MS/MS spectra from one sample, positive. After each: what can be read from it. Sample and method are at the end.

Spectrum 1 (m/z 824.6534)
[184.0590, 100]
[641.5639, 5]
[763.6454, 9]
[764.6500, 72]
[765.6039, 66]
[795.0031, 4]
Ion formula probably C48H91NO7P+. A better scan would help confirm this. Eluted at 1363 s.

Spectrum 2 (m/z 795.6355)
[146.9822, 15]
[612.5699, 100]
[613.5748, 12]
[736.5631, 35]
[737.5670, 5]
C44H89N2NaO6P+; most likely C44H89N2O6P as [M+Na]+. No structure assigned. Class: Sphingolipids. Estimated probability 0.78. Eluted at 1367 s.
Fragment ions: 736.5631 = C41H80NNaO6P+ (C3H9N lost); 146.9822 = C2H5NaO4P+

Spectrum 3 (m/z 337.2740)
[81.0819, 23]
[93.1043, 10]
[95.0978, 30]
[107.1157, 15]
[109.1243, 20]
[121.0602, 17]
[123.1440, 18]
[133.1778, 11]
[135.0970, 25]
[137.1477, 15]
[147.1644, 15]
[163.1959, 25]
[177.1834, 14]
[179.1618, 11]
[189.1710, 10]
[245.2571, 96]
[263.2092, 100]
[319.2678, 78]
Ion formula probably C21H37O3+. Eluted at 1358 s.

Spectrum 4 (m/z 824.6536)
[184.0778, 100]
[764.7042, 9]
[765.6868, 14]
Ion formula probably C48H91NO7P+. Much of the strong signal is not assigned to this ion. Eluted at 1389 s.

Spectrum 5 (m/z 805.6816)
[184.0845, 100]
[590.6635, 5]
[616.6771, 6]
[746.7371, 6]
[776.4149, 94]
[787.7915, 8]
Ion formula probably C45H94N2O7P+. A better scan would help confirm this. Estimated probability 0.71. Eluted at 1365 s.
Fragment ions: 616.6771 = C43H86N+ (C2H8NO7P lost); 590.6635 = C41H84N+; 184.0845 = C8H12N2O3+•

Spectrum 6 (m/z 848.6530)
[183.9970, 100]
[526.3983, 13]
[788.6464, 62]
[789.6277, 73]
Composition C50H91NO7P+; not identified further. A better scan would help confirm this. Much of the strong signal is not assigned to this ion. Eluted at 1371 s.

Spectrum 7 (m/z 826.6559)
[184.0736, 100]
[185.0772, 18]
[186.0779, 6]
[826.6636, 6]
A weak lead: PC O-40:4, C48H90NO7P, [M+H]+. The selected precursor is its M+2 isotope peak. Estimated probability 0.66. Eluted at 1383 s.

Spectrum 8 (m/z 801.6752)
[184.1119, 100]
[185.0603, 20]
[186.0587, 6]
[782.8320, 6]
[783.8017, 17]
A weak lead: SM 41:2;O2, C46H91N2O6P, [M+H]+. The selected precursor is its M+2 isotope peak. Estimated probability 0.65. Eluted at 1380 s.

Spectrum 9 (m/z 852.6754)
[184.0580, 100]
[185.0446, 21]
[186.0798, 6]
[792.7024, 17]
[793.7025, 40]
Ion formula probably C50H93NO7P+. The selected precursor is its M+2 isotope peak. Eluted at 1381 s.

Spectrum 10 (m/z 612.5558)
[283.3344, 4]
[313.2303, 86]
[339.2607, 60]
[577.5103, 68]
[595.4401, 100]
Ion formula probably C37H74NO5+. Much of the strong signal is not assigned to this ion. Eluted at 1405 s.

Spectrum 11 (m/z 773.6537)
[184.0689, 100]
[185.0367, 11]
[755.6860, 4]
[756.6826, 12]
Composition C44H90N2O6P+; not identified further. Eluted at 1373 s.

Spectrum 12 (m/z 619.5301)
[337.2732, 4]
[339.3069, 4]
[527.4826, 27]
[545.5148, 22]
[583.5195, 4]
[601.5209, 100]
C39H71O5+; most likely C39H70O5 as [M+H]+. No structure assigned. A better scan would help confirm this. Estimated probability 0.79. Eluted at 1358 s.
Fragment ions: 601.5209 = C39H69O4+ (H2O lost); 527.4826 = C36H63O2+ (C3H8O3 lost); 337.2732 = C21H37O3+

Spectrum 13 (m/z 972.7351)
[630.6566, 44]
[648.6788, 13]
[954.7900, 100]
Ion formula probably C54H102NO13+. A better scan would help confirm this. Much of the strong signal is not assigned to this ion. Eluted at 1386 s.

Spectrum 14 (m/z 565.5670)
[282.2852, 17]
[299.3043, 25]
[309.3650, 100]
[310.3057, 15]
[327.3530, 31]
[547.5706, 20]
Composition C36H73N2O2+; not identified further. A better scan would help confirm this. Much of the strong signal is not assigned to this ion. Eluted at 1376 s.

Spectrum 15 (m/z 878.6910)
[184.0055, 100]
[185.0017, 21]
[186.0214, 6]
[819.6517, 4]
Ion formula probably C52H95NO7P+. The selected precursor is its M+2 isotope peak. Eluted at 1391 s.

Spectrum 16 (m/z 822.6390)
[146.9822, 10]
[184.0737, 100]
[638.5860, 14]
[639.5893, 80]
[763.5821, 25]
A weak lead: PC O-40:5, C48H88NO7P, [M+H]+. Estimated probability 0.56. Eluted at 1374 s.
Fragment ions: 638.5860 = C43H76NO2+ (C5H13O5P lost); 184.0737 = C5H15NO4P+

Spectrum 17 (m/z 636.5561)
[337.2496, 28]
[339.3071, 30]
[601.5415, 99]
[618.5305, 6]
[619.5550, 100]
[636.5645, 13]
Ion formula probably C39H74NO5+. A better scan would help confirm this. Estimated probability 0.82. Eluted at 1362 s.
Fragment ions: 619.5550 = C39H73NO4+•; 601.5415 = C39H71NO3+•

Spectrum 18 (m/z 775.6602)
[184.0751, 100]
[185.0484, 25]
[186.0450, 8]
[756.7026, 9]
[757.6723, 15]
A weak lead: SM 39:1;O2, C44H89N2O6P, [M+H]+. The selected precursor is its M+2 isotope peak. Estimated probability 0.58. Eluted at 1367 s.

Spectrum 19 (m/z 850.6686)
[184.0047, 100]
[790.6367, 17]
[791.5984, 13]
Ion formula probably C50H93NO7P+. A better scan would help confirm this. Eluted at 1389 s.

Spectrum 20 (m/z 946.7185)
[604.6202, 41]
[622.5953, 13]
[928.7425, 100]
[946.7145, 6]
Composition C52H100NO13+; not identified further. A better scan would help confirm this. Much of the strong signal is not assigned to this ion. Eluted at 1392 s.

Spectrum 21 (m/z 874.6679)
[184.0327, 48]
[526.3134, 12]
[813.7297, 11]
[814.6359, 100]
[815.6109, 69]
Ion formula probably C52H93NO7P+. A better scan would help confirm this. Eluted at 1381 s.

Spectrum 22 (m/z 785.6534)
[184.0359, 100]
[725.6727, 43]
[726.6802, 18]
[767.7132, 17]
Ion formula probably C45H90N2O6P+. Eluted at 1359 s.

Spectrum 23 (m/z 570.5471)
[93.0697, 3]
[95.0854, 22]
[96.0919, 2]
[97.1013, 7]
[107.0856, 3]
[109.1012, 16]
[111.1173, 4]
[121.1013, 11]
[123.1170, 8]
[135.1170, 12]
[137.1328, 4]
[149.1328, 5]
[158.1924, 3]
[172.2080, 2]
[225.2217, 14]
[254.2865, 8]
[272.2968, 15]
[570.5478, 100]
Ion formula probably C35H72NO4+. A better scan would help confirm this. Estimated probability 0.70. Eluted at 1367 s.
Fragment ions: 570.5478 = precursor; 225.2217 = C15H29O+; 149.1328 = C11H17+; 137.1328 = C10H17+; 135.1170 = C10H15+; 123.1170 = C9H15+; 121.1013 = C9H13+; 111.1173 = C8H15+; 109.1012 = C8H13+; 107.0856 = C8H11+; 97.1013 = C7H13+; 95.0854 = C7H11+; 93.0697 = C7H9+

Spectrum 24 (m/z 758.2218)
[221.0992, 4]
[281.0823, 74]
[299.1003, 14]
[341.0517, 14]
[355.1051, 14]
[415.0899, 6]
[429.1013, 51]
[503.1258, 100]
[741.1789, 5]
Likely siloxane background ion. A better scan would help confirm this. Estimated probability 0.93. Eluted at 1369 s.

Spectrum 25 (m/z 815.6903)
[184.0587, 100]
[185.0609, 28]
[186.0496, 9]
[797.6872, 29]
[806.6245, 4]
Ion formula probably C47H94N2O6P+. The selected precursor is its M+2 isotope peak. Eluted at 1404 s.

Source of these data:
Sample origin: Homo sapiens
Instrument: LTQ Velos ETD
Clinical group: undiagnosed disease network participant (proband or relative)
Material: blood plasma
Method: LC-MS/MS lipidomics positive mode
Project: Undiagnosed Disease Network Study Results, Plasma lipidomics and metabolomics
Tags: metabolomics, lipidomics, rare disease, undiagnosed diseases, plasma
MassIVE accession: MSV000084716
